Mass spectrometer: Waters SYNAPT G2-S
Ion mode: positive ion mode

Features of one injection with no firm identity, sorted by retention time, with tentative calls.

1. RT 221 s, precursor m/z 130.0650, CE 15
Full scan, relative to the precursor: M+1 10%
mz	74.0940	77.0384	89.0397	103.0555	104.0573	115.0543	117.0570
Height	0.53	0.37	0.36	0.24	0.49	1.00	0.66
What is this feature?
Tentative composition C9H8N+.

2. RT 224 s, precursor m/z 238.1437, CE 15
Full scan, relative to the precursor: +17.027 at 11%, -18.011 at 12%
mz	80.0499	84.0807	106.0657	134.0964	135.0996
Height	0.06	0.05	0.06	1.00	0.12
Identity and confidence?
Tentative composition C13H20NO3+.
Assigned peaks: 80.0499 C5H6N+ (loss of C8H14O3); 84.0807 C5H10N+ (loss of C8H10O3); 106.0657 C7H8N+ (loss of C6H12O3); 134.0964 C9H12N+ (loss of C4H8O3)

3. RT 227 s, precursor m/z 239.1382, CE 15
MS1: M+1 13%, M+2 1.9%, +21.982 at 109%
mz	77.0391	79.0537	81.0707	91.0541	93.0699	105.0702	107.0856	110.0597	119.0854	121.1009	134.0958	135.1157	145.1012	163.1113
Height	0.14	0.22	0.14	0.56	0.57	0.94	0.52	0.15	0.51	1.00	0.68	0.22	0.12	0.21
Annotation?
Ion C12H19N2O3+, likely [M+H]+ of C12H18N2O3; structure open. Likely class: Carboxylic acids and derivatives. A better scan would help confirm this.
Chance of each structure for C12H18N2O3 [M+H]+: CC(=O)NC(CCCCn1cccc1)C(=O)O (in silico), p=0.19; other, p=0.81
Assigned peaks: 77.0391 C6H5+ (loss of C6H14N2O3); 79.0537 C6H7+ (loss of C6H12N2O3); 81.0707 C6H9+ (loss of C6H10N2O3); 91.0541 C7H7+ (loss of C5H12N2O3); 93.0699 C7H9+ (loss of C5H10N2O3); 105.0702 C8H9+ (loss of C4H10N2O3); 107.0856 C8H11+ (loss of C4H8N2O3); 110.0597 C6H8NO+ (loss of C6H11NO2); 119.0854 C9H11+ (loss of C3H8N2O3); 121.1009 C9H13+ (loss of C3H6N2O3); 134.0958 C9H12N+ (loss of C3H7NO3); 135.1157 C10H15+ (loss of C2H4N2O3); 145.1012 C11H13+ (loss of CH6N2O3); 163.1113 C11H15O+ (loss of CH4N2O2)

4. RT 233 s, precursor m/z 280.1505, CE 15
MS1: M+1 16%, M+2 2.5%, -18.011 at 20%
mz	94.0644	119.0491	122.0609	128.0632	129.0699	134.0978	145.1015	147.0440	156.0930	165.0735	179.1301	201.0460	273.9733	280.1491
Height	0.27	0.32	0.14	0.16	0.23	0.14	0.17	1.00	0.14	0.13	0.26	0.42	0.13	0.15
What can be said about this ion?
By mass alone: 122.0609 C7H8NO+.

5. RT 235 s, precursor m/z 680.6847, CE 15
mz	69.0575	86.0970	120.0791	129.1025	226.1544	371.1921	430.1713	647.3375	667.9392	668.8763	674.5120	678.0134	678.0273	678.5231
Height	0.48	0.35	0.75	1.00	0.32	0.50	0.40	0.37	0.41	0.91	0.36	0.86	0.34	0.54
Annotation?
By mass alone: 86.0970 C5H12N+. The spectrum may be mixed.

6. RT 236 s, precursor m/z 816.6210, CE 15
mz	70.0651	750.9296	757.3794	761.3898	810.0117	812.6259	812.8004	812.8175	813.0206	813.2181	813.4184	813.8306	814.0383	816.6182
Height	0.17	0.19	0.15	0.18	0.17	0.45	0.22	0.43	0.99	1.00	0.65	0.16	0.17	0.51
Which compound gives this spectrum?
By mass alone: 70.0651 C4H8N+. The spectrum may be mixed.

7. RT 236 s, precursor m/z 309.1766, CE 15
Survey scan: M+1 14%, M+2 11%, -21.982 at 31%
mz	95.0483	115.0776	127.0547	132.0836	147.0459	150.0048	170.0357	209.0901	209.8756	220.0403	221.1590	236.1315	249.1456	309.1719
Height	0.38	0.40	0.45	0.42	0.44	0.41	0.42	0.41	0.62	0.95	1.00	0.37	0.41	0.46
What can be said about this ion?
No annotation.

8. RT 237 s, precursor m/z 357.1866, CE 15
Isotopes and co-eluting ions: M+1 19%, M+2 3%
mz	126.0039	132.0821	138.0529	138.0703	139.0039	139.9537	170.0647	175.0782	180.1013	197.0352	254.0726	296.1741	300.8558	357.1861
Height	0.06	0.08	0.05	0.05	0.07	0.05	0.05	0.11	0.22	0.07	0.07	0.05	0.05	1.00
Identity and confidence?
Not annotated.

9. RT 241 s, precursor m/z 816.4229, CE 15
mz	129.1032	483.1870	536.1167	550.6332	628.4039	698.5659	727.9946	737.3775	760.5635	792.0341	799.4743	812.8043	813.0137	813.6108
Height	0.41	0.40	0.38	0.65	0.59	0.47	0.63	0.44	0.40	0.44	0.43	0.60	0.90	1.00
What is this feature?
By mass alone: 129.1032 C6H13N2O+. The spectrum may be mixed.

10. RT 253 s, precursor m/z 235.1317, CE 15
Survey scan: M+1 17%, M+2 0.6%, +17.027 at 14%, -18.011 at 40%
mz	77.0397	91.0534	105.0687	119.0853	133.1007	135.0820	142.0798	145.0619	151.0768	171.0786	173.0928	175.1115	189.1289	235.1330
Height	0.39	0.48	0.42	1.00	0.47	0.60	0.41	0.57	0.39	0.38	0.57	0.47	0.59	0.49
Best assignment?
Composition C14H19O3+; not identified further.

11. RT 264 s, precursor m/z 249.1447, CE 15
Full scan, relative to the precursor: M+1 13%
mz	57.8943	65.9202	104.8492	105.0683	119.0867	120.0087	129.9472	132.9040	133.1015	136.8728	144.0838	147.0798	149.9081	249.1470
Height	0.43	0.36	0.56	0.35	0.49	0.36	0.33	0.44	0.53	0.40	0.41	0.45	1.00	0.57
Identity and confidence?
No confident match or formula.

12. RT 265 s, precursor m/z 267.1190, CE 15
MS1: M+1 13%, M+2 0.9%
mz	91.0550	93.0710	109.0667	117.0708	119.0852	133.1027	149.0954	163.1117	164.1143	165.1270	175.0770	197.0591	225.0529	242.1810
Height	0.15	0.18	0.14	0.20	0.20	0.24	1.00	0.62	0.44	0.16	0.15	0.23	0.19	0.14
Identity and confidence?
Tentative composition C12H20NaO5+. The call may need more than this one scan.

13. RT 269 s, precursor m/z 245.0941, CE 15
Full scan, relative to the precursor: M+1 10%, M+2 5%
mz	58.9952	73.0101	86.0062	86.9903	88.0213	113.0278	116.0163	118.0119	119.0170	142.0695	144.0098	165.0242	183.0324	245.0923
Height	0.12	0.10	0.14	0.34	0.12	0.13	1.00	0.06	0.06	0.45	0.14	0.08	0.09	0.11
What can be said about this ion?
Tentative composition C10H17N2O3S+. Likely class: Carboxylic acids and derivatives.
Chance of each structure for C10H16N2O3S [M+H]+: CCC(C)C1=NC(C(=O)NCC(=O)O)CS1 (in silico), p=0.12; other, p=0.88
Assigned peaks: 58.9952 C2H3S+ (loss of C8H14N2O3); 73.0101 C3H5S+ (loss of C7H12N2O3); 86.0062 C3H4NS+ (loss of C7H13NO3); 86.9903 C3H3OS+ (loss of C7H14N2O2); 88.0213 C3H6NS+ (loss of C7H11NO3); 116.0163 C4H6NOS+ (loss of C6H11NO2); 119.0170 C4H7O2S+ (loss of C6H10N2O); 245.0923 precursor

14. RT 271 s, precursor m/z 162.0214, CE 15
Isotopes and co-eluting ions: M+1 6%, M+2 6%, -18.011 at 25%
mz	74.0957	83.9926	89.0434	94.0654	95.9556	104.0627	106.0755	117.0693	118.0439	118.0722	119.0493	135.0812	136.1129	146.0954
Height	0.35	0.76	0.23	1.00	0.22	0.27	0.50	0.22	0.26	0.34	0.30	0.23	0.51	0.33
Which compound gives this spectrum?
No annotation.

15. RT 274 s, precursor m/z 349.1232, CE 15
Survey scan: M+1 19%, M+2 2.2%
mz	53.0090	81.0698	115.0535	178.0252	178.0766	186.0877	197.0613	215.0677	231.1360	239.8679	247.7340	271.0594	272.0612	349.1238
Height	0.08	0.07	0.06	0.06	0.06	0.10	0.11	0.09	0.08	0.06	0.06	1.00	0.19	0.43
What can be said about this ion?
By mass alone: 81.0698 C6H9+.
